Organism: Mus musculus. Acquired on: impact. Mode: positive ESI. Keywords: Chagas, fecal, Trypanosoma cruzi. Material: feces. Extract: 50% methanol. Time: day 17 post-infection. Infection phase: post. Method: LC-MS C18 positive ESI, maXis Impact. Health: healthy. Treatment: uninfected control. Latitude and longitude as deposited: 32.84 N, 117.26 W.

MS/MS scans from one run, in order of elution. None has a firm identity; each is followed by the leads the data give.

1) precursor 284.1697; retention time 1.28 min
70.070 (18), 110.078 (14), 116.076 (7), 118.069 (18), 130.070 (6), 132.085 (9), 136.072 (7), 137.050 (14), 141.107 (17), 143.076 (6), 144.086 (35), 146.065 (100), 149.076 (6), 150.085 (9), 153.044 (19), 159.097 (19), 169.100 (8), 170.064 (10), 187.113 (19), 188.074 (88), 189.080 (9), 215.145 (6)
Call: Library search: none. Formula candidates: C15H26NO2S+ (55% of fragment height).

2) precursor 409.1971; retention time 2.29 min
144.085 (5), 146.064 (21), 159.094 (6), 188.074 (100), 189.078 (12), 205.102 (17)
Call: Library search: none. Formula candidates: C24H29N2O2S+ (94% of fragment height).

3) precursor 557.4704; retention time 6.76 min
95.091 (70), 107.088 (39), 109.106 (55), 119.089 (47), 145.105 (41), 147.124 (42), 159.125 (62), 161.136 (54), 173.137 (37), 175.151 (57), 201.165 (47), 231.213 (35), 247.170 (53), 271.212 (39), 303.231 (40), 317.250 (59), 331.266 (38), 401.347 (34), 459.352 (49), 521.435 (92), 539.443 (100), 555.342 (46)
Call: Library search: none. No formula scored well.

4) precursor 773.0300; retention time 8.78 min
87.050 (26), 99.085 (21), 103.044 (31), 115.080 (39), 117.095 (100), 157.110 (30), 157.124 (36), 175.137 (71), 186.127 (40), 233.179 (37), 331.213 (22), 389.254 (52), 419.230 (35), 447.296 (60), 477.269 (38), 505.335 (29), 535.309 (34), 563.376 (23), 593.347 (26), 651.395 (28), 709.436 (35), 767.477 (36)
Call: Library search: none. No formula scored well.

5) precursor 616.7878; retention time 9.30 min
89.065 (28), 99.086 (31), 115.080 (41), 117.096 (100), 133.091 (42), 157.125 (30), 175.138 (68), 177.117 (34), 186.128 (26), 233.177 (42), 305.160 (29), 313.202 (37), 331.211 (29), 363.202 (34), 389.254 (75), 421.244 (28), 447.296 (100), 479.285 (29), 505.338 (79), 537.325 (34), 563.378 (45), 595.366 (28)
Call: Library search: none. No formula scored well.
